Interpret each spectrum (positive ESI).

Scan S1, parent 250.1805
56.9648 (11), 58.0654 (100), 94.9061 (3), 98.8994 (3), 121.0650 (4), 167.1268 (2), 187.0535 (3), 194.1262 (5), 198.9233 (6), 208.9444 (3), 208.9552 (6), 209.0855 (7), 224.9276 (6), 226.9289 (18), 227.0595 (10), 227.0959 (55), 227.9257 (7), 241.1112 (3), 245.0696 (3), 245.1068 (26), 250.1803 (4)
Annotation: Tentatively N,O-Desmethyltramadol, CN(C)CC1CCCCC1(O)c1cccc(O)c1 (C15H23NO2, [M+H]+). Much of the strong signal is not assigned to this ion. CE 30.

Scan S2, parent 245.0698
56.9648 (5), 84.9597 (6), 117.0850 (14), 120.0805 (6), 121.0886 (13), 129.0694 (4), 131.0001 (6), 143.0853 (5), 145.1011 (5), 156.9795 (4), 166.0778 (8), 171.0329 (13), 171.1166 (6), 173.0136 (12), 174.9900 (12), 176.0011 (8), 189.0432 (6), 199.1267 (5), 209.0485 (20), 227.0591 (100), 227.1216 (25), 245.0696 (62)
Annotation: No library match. Formula: undetermined. Precursor loses H2O to 227.0591, 2 H2O to 209.0485. Low-mass fragments fit 120.0805 C8H10N+. CE 30.

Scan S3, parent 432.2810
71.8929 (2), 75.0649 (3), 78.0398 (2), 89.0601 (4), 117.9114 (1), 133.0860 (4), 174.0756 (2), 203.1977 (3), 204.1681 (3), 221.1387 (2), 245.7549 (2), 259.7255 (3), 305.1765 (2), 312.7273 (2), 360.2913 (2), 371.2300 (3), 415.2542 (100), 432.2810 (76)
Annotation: [M+NH4]+ of C18H38O10, probably Nonaethylene glycol, OCCOCCOCCOCCOCCOCCOCCOCCOCCO. Confidence 0.84. CE 10.
Possible structures for C18H38O10 [M+NH4]+ (probability): Nonaethylene glycol, OCCOCCOCCOCCOCCOCCOCCOCCOCCO: 0.84 | not listed: 0.16

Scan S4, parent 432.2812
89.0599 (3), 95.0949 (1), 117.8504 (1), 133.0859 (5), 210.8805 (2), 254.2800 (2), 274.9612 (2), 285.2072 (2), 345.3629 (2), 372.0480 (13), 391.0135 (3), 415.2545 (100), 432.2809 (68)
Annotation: Assigned ions: 415.2545 C18H39O10+, 133.0859 C6H13O3+. [M+NH4]+ of C18H38O10, probably Nonaethylene glycol, OCCOCCOCCOCCOCCOCCOCCOCCOCCO. Confidence 0.85. CE 10.
Possible structures for C18H38O10 [M+NH4]+ (probability): Nonaethylene glycol, OCCOCCOCCOCCOCCOCCOCCOCCOCCO: 0.85 | not listed: 0.15

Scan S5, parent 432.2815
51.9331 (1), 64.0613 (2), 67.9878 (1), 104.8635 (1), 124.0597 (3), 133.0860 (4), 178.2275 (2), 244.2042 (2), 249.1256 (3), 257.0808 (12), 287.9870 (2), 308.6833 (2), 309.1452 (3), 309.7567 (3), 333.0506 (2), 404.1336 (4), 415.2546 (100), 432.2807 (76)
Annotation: [M+NH4]+ of C18H38O10, probably Nonaethylene glycol, OCCOCCOCCOCCOCCOCCOCCOCCOCCO. Class: Organooxygen compounds. A better scan would help confirm this. Confidence 0.71. CE 10.
Possible structures for C18H38O10 [M+NH4]+ (probability): Nonaethylene glycol, OCCOCCOCCOCCOCCOCCOCCOCCOCCO: 0.71 | not listed: 0.29

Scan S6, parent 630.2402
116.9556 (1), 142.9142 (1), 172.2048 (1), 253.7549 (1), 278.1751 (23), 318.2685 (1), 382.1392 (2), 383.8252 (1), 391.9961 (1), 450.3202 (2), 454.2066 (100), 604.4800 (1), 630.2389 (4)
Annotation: Peaks explained: 454.2066 C22H32NO9+, 278.1751 C16H24NO3+. Likely formula C28H39NO15 ([M+H]+, ion C28H40NO15+). Confidence 0.71. CE 10.

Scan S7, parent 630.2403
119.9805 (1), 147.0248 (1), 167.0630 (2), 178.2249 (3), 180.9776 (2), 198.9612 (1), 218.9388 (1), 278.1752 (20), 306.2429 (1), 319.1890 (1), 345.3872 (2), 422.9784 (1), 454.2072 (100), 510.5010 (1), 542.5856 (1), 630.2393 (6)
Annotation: Fragment formulas: 454.2072 C22H32NO9+, 278.1752 C16H24NO3+. Tentative composition C28H40NO15+. Confidence 0.63. CE 10.

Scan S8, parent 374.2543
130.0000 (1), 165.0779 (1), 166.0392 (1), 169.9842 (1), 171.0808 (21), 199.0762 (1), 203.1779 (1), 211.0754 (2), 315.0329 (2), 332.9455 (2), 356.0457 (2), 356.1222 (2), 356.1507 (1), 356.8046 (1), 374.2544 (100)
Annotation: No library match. Candidate ion formulas, none certain: C19H36NO6+ (29% of fragment height). CE 15.

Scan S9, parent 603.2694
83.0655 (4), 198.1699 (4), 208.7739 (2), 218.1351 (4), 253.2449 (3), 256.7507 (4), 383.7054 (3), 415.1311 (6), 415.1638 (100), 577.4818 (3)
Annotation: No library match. Candidate ion formulas, none certain: C23H41F2N4O12+ (53% of fragment height). The first would be C23H40F2N4O12 as [M+H]+. If C23H41F2N4O12+: main product ions: 415.1638 C14H25F2N4O8+, 415.1311 C12H23N4O12+. CE 15.

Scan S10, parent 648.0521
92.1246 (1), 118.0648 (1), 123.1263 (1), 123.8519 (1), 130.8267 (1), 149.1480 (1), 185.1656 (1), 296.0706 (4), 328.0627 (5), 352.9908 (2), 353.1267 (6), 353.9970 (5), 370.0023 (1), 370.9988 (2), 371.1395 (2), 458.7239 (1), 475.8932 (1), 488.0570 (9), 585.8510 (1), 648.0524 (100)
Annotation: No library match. Candidate ion formulas, none certain: C15H28N3O19P2S+ (69% of fragment height). CE 15.

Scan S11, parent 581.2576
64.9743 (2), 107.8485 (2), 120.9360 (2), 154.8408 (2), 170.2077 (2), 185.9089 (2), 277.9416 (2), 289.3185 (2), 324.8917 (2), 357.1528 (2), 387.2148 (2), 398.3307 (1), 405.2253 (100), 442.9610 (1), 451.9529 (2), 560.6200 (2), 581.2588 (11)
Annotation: Tentative composition C27H42NaO12+. Confidence 0.68. CE 25.

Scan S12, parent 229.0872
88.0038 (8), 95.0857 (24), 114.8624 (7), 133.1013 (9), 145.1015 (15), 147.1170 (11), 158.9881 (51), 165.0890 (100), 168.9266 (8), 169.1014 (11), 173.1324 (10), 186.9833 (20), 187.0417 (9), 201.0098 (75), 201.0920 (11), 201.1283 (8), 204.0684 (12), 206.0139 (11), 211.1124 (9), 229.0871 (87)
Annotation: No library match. Formula: undetermined. Precursor loses CO to 201.0920. Low-mass fragments fit 169.1014 C13H13+. CE 20.

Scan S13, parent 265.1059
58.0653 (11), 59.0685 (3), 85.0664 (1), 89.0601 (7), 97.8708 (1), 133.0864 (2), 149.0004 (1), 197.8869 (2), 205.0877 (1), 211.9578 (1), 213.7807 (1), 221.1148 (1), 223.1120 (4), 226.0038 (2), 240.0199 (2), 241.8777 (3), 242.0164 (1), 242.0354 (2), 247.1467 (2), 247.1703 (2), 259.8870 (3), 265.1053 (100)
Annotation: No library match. Formula: undetermined. Low-mass fragments fit 133.0864 C6H13O3+, 89.0601 C4H9O2+, 58.0653 C3H8N+. CE 20.

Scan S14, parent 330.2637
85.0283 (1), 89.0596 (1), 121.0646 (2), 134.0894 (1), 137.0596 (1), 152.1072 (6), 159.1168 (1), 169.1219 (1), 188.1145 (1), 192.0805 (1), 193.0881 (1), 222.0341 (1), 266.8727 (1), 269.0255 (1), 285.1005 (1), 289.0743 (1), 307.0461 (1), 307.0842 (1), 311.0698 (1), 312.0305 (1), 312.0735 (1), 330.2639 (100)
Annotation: Tentative composition C18H36NO4+. A better scan would help confirm this. Confidence 0.83. CE 20.

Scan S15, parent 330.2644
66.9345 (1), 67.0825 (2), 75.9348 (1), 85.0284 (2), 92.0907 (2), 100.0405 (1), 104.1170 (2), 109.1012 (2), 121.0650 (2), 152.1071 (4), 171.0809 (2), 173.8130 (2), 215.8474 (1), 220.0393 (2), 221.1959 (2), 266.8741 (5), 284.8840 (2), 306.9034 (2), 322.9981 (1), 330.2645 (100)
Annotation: Tentative composition C18H36NO4+. A better scan would help confirm this. CE 20.

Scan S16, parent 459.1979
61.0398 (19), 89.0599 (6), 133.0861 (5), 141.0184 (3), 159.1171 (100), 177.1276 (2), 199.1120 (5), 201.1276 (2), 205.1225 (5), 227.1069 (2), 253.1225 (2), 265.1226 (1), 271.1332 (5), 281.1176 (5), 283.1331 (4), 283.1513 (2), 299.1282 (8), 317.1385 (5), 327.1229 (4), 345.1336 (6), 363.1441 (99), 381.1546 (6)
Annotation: Tentative composition C20H31N2O10+. A better scan would help confirm this. Confidence 0.70. CE 25.

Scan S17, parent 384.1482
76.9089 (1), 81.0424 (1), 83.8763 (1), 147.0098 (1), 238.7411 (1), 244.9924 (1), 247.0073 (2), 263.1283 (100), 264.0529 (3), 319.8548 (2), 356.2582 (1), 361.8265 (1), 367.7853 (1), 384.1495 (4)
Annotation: Tentative composition C18H26NO6S+. Confidence 0.68. CE 20.

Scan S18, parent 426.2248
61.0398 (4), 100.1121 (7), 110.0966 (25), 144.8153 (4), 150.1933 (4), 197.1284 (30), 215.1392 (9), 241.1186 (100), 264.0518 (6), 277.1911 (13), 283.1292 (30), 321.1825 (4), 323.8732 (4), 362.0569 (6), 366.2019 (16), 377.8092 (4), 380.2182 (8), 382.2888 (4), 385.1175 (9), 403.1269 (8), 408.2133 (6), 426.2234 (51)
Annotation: Peaks explained: 366.2019 C18H28N3O5+, 283.1292 C13H19N2O5+, 277.1911 C16H25N2O2+, 241.1186 C11H17N2O4+, 197.1284 C10H17N2O2+, 110.0966 C7H12N+. Tentative composition C20H32N3O7+. Confidence 0.63. CE 20.

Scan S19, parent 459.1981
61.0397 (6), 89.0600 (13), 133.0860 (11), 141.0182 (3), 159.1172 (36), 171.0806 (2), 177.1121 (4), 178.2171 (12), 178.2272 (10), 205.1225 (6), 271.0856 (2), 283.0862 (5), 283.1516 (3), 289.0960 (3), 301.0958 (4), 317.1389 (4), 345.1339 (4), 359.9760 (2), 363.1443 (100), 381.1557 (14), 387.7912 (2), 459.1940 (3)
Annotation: Tentative composition C20H31N2O10+. A better scan would help confirm this. Confidence 0.70. CE 20.

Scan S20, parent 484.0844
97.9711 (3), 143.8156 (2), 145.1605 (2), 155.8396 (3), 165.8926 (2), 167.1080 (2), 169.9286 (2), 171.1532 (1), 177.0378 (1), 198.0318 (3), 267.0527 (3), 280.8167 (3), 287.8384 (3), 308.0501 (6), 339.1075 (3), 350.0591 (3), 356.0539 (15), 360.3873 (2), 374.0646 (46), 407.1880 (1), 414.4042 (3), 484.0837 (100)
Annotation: Tentatively O=C(O)C1OC(OC(=O)C(c2ccccc2Cl)N2CCc3sccc3C2)C(O)C(O)C1O or a related isomer (C21H22ClNO8S, [M+H]+). A better scan would help confirm this. Confidence 0.57. CE 20.
Possible structures for C21H22ClNO8S [M+H]+ (probability): O=C(O)C1OC(OC(=O)C(c2ccccc2Cl)N2CCc3sccc3C2)C(O)C(O)C1O: 0.57 | not listed: 0.43

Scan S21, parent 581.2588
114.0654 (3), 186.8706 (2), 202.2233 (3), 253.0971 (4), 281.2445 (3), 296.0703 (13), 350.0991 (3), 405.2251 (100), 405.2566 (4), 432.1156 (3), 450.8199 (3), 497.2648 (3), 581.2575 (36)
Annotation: Tentative composition C27H42NaO12+. A better scan would help confirm this. Confidence 0.89. CE 20.

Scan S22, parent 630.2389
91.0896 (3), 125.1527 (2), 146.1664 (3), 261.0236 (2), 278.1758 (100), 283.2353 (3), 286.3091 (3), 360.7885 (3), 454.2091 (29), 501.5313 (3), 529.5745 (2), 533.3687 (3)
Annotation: Likely formula C28H39NO15 ([M+H]+, ion C28H40NO15+). A better scan would help confirm this. Confidence 0.90. CE 20.

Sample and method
Organism listed for the study: Homo sapiens
Dataset: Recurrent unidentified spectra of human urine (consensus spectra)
